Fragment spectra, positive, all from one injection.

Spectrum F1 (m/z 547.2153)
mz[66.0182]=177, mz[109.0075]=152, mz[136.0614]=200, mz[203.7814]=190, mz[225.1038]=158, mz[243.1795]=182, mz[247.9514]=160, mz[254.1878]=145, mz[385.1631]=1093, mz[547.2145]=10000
Tentative composition C28H35O11+. A better scan would help confirm this. Elutes at 4.5 min.
Fragment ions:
  m/z 385.1631 C22H25O6+
  m/z 547.2145 C28H35O11+ precursor
Candidates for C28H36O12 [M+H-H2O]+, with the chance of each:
  COc1cc(C2OCC3C(c4cc(OC)c(OC5OC(C)C(O)C(O)C5O)c(OC)c4)OCC23)cc(OC)c1O (in silico), p=11%
  not listed, p=89%

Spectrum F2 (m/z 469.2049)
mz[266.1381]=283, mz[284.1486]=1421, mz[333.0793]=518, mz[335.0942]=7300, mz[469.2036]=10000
Tentative composition C21H34NaO10+. Elutes at 5.0 min.
Fragment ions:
  m/z 333.0793 C11H18NaO10+
  m/z 335.0942 C11H20NaO10+
  m/z 469.2036 C21H34NaO10+ precursor

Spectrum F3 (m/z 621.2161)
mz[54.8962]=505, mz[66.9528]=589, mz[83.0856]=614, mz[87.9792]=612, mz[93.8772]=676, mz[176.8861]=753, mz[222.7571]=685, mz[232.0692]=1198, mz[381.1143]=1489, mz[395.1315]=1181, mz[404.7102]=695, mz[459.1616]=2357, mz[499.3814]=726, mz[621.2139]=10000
Tentative composition C28H38NaO14+. Elutes at 4.3 min.
Fragment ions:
  m/z 83.0856 C6H11+
  m/z 232.0692 C11H13NaO4+•
  m/z 381.1143 C16H22NaO9+
  m/z 459.1616 C22H28NaO9+
  m/z 621.2139 C28H38NaO14+ precursor

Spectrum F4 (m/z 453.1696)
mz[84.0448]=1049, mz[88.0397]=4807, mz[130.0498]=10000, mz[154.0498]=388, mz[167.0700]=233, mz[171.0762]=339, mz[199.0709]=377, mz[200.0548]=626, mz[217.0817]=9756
Tentative composition C20H30NaO10+. A better scan would help confirm this. Much of the strong signal is not assigned to this ion. Elutes at 4.6 min.

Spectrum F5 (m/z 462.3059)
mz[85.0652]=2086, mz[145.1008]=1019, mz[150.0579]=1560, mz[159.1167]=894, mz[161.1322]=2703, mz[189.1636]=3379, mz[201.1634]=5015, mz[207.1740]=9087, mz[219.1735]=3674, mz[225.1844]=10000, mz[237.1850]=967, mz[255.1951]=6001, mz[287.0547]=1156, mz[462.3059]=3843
Likely formula C23H40O8 ([M+NH4]+, ion C23H44NO8+). Elutes at 4.8 min.
Fragment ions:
  m/z 85.0652 C5H9O+
  m/z 145.1008 C11H13+
  m/z 159.1167 C12H15+
  m/z 161.1322 C12H17+
  m/z 189.1636 C14H21+
  m/z 201.1634 C15H21+
  m/z 207.1740 C14H23O+
  m/z 219.1735 C15H23O+
  m/z 225.1844 C14H25O2+
  m/z 237.1850 C15H25O2+
  m/z 255.1951 C15H27O3+
  m/z 462.3059 C23H44NO8+ precursor

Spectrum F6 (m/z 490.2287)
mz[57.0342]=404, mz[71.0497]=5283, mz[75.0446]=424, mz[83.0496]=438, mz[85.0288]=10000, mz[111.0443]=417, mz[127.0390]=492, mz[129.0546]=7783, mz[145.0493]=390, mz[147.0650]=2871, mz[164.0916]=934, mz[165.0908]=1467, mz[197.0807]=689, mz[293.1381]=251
Tentatively Eugenol rutinoside, C=CCc1ccc(OC2OC(COC3OC(C)C(O)C(O)C3O)C(O)C(O)C2O)c(OC)c1 or a related isomer (C22H32O11, [M+NH4]+). Elutes at 4.8 min.
Fragment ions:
  m/z 57.0342 C3H5O+
  m/z 71.0497 C4H7O+
  m/z 75.0446 C3H7O2+
  m/z 83.0496 C5H7O+
  m/z 85.0288 C4H5O2+
  m/z 111.0443 C6H7O2+
  m/z 127.0390 C6H7O3+
  m/z 129.0546 C6H9O3+
  m/z 147.0650 C6H11O4+
  m/z 164.0916 C6H14NO4+
  m/z 165.0908 C10H13O2+
  m/z 197.0807 C10H13O4+
Candidates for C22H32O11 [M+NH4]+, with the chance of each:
  Eugenol rutinoside, C=CCc1ccc(OC2OC(COC3OC(C)C(O)C(O)C3O)C(O)C(O)C2O)c(OC)c1, p=35%
  not listed, p=65%

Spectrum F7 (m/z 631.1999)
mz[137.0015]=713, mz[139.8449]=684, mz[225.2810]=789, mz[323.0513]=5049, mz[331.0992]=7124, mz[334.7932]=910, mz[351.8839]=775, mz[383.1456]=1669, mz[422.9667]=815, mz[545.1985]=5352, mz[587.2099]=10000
Tentative composition C29H36NaO14+. Elutes at 4.7 min.
Fragment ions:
  m/z 383.1456 C20H24NaO6+
  m/z 545.1985 C26H34NaO11+
  m/z 587.2099 C28H36NaO12+

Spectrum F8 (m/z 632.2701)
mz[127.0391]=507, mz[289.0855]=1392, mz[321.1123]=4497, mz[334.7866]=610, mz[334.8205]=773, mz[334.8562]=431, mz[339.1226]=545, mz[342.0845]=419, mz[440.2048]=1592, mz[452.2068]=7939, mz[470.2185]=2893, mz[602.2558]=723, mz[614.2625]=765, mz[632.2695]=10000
Likely formula C32H41NO12 ([M+H]+, ion C32H42NO12+). Elutes at 4.4 min.
Fragment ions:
  m/z 127.0391 C6H7O3+
  m/z 289.0855 C19H13O3+
  m/z 321.1123 C20H17O4+
  m/z 339.1226 C20H19O5+
  m/z 342.0845 C14H16NO9+
  m/z 452.2068 C26H30NO6+
  m/z 470.2185 C26H32NO7+
  m/z 602.2558 C31H40NO11+
  m/z 614.2625 C32H40NO11+
  m/z 632.2695 C32H42NO12+ precursor

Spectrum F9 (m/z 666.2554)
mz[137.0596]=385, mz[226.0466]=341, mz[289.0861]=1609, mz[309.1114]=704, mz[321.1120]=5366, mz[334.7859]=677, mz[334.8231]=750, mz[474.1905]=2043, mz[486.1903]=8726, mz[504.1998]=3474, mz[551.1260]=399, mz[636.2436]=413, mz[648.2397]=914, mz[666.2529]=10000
Tentative composition C35H40NO12+. Elutes at 4.5 min.
Fragment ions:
  m/z 137.0596 C8H9O2+
  m/z 289.0861 C19H13O3+
  m/z 309.1114 C19H17O4+
  m/z 321.1120 C20H17O4+
  m/z 474.1905 C28H28NO6+
  m/z 486.1903 C29H28NO6+
  m/z 636.2436 C34H38NO11+
  m/z 648.2397 C35H38NO11+
  m/z 666.2529 C35H40NO12+ precursor

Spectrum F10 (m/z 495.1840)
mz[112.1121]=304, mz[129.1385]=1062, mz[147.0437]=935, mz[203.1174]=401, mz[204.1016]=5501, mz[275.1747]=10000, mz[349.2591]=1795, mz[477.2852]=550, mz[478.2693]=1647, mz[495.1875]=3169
Composition C22H32NaO11+; not identified further. A better scan would help confirm this. Elutes at 4.8 min.

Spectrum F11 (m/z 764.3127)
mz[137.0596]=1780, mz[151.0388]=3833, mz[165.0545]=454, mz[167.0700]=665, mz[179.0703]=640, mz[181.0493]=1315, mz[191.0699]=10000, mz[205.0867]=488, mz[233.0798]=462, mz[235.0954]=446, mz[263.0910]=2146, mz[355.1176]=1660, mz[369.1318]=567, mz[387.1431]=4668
Tentatively COc1cc(C2OC(c3cc(OC)c(OC(CO)C(O)c4ccc(OC5OC(CO)C(O)C(O)C5O)c(OC)c4)c(OC)c3)C3COCC23)ccc1O or a related isomer (C37H46O16, [M+NH4]+). Elutes at 5.0 min.
Fragment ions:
  m/z 137.0596 C8H9O2+
  m/z 151.0388 C8H7O3+
  m/z 165.0545 C9H9O3+
  m/z 167.0700 C9H11O3+
  m/z 179.0703 C10H11O3+
  m/z 181.0493 C9H9O4+
  m/z 191.0699 C11H11O3+
  m/z 205.0867 C12H13O3+
  m/z 233.0798 C13H13O4+
  m/z 235.0954 C13H15O4+
  m/z 263.0910 C14H15O5+
  m/z 355.1176 C20H19O6+
  m/z 369.1318 C21H21O6+
  m/z 387.1431 C21H23O7+

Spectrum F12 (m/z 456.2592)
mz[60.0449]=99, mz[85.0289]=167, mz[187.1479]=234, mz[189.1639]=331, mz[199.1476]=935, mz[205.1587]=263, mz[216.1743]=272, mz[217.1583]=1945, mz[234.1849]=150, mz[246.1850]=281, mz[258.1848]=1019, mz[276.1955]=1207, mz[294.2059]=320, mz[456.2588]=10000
Tentative composition C23H38NO8+. Elutes at 4.8 min.
Fragment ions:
  m/z 60.0449 C2H6NO+
  m/z 85.0289 C4H5O2+
  m/z 187.1479 C14H19+
  m/z 189.1639 C14H21+
  m/z 199.1476 C15H19+
  m/z 205.1587 C14H21O+
  m/z 216.1743 C15H22N+
  m/z 217.1583 C15H21O+
  m/z 234.1849 C15H24NO+
  m/z 246.1850 C16H24NO+
  m/z 258.1848 C17H24NO+
  m/z 276.1955 C17H26NO2+
  m/z 294.2059 C17H28NO3+
  m/z 456.2588 C23H38NO8+ precursor

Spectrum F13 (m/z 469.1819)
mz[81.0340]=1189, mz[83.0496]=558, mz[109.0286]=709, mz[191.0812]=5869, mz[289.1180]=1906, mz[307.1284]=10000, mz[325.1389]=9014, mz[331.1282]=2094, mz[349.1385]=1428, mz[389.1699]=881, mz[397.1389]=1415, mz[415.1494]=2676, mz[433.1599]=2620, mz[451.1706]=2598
Tentative composition C21H29N2O10+. Elutes at 4.4 min.
Fragment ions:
  m/z 81.0340 C5H5O+
  m/z 83.0496 C5H7O+
  m/z 109.0286 C6H5O2+
  m/z 191.0812 C10H11N2O2+
  m/z 289.1180 C15H17N2O4+
  m/z 307.1284 C15H19N2O5+
  m/z 325.1389 C15H21N2O6+
  m/z 331.1282 C17H19N2O5+
  m/z 349.1385 C17H21N2O6+
  m/z 389.1699 C20H25N2O6+
  m/z 397.1389 C21H21N2O6+
  m/z 415.1494 C21H23N2O7+
  m/z 433.1599 C21H25N2O8+
  m/z 451.1706 C21H27N2O9+

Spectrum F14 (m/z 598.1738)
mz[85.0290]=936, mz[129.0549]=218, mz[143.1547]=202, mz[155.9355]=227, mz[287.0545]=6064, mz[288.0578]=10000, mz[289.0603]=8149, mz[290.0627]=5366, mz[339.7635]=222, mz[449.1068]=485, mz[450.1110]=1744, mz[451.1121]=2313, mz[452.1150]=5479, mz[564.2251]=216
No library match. No confident formula. Neutral losses: C6H10O4 to 452.1150. By mass alone: 85.0290 C4H5O2+. Elutes at 4.3 min.

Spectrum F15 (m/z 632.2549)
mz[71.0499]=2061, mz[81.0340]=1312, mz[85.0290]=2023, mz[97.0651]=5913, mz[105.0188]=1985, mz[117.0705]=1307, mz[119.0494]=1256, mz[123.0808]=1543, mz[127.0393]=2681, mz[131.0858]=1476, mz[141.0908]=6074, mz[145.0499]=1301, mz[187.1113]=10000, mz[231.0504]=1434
Tentative composition C28H42NO15+. Elutes at 5.1 min.
Fragment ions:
  m/z 71.0499 C4H7O+
  m/z 81.0340 C5H5O+
  m/z 85.0290 C4H5O2+
  m/z 97.0651 C6H9O+
  m/z 105.0188 C3H5O4+
  m/z 117.0705 C9H9+
  m/z 119.0494 C8H7O+
  m/z 123.0808 C8H11O+
  m/z 127.0393 C6H7O3+
  m/z 131.0858 C10H11+
  m/z 141.0908 C8H13O2+
  m/z 145.0499 C6H9O4+
  m/z 187.1113 C13H15O+
  m/z 231.0504 C9H11O7+

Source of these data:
Organism or sample type: Leucanthemum
MS platform: Orbitrap Fusion
This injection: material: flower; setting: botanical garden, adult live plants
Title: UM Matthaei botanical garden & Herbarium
